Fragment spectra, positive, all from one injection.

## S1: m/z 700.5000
    55.0548 216 [C4H7+]
    57.0704 307 [C4H9+]
    67.0545 353 [C5H7+]
    69.0702 298 [C5H9+]
    79.0544 226 [C6H7+]
    81.0700 746 [C6H9+]
    83.0856 379 [C6H11+]
    85.0649 216 [C5H9O+]
    93.0699 447 [C7H9+]
    95.0491 449 [C6H7O+]
    95.0855 676 [C7H11+]
    97.0649 301 [C6H9O+]
    97.1012 533 [C7H13+]
    99.0441 689 [C5H7O2+]
    107.0856 494 [C8H11+]
    109.0648 516 [C7H9O+]
    109.1012 503 [C8H13+]
    111.0805 340 [C7H11O+]
    119.0857 272 [C9H11+]
    121.1011 379
    123.0804 428
    125.0597 229 [C7H9O2+]
    125.0961 756
    135.0804 270
    135.1167 259
    137.0961 284 [C9H13O+]
    139.0757 265 [C8H11O2+]
    149.0961 387
    153.0909 302 [C9H13O2+]
    163.1119 245 [C11H15O+]
    165.0909 377 [C10H13O2+]
    167.1069 375 [C10H15O2+]
    183.1017 506 [C10H15O3+]
    189.1124 469 [C9H17O4+]
    227.1276 999 [C12H19O4+]
    447.3474 233 [C28H47O4+]
Interpretation: Best ion formula, uncertain: C38H70NO10+. It comes off at 349 s.

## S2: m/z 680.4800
    57.0704 232 [C4H9+]
    67.0546 60 [C5H7+]
    81.0701 131 [C6H9+]
    93.0700 111 [C7H9+]
    95.0492 63 [C6H7O+]
    95.0856 129 [C7H11+]
    99.0441 107
    105.0695 60 [C8H9+]
    107.0855 102 [C8H11+]
    109.0648 80 [C7H9O+]
    109.1012 91 [C8H13+]
    111.0803 62 [C7H11O+]
    119.0856 85 [C9H11+]
    121.1014 89
    123.0803 66
    125.0961 94
    133.1015 84
    135.0804 69
    137.0960 77 [C9H13O+]
    147.1169 64 [C11H15+]
    149.0964 82
    151.1118 88 [C10H15O+]
    153.0908 81
    165.0913 77
    167.1072 91
    183.1018 109
    193.1222 65
    327.0765 141 [C18H16O4P+]
    383.1406 338 [C22H24O4P+]
    439.2034 565 [C26H32O4P+]
    495.2660 999 [C30H40O4P+]
    496.2704 92
    551.3288 535 [C34H48O4P+]
    607.3913 481 [C38H56O4P+ (C4H11N lost)]
    608.3986 64
    663.4539 276 [C42H64O4P+ (NH3 lost)]
Interpretation: [M+NH4]+ of C42H63O4P; a weak lead is Tris(2,4-di-tert-butylphenyl)phosphate, CC(C)(C)c1ccc(OP(=O)(Oc2ccc(C(C)(C)C)cc2C(C)(C)C)Oc2ccc(C(C)(C)C)cc2C(C)(C)C)c(C(C)(C)C)c1 or something close to it. Confidence 0.58. It comes off at 353 s.
Ranked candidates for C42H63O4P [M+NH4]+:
- Tris(2,4-di-tert-butylphenyl)phosphate, CC(C)(C)c1ccc(OP(=O)(Oc2ccc(C(C)(C)C)cc2C(C)(C)C)Oc2ccc(C(C)(C)C)cc2C(C)(C)C)c(C(C)(C)C)c1, p=0.45
- not listed, p=0.55

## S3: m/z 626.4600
    57.0704 300 [C4H9+]
    67.0546 296 [C5H7+]
    69.0702 366 [C5H9+]
    71.0858 296 [C5H11+]
    81.0700 999 [C6H9+]
    83.0856 471 [C6H11+]
    93.0699 543 [C7H9+]
    95.0492 382 [C6H7O+]
    95.0855 809 [C7H11+]
    97.0649 338 [C6H9O+]
    97.1013 431 [C7H13+]
    99.0441 801 [C5H7O2+]
    107.0856 569 [C8H11+]
    109.0648 410 [C7H9O+]
    109.1012 642 [C8H13+]
    111.0805 441 [C7H11O+]
    119.0855 369 [C9H11+]
    121.1012 417
    123.0804 392
    125.0961 480
    133.1012 390
    135.0804 307
    137.0961 392 [C9H13O+]
    149.0961 540
    151.1119 377 [C10H15O+]
    153.0911 424 [C9H13O2+]
    165.0910 501 [C10H13O2+]
    167.1068 708 [C10H15O2+]
    183.1015 915 [C10H15O3+]
    195.1015 579 [C11H15O3+]
    209.1171 373 [C12H17O3+]
    245.2260 404 [C18H29+]
    263.2368 464 [C18H31O+]
    291.1581 515 [C17H23O4+]
    309.1699 293 [C17H25O5+]
    447.3468 363 [C28H47O4+]
Interpretation: Best ion formula, uncertain: C35H64NO8+. Confidence 0.67. It comes off at 353 s.

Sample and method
Source: Homo sapiens
Instrument: Q Exactive
Extract: ethanol-water (9:1)
Clinical group: healthy
Method: C18 positive ESI, Q Exactive
Material: feces
Title: Amerindians UrbanizationGradient
Accession: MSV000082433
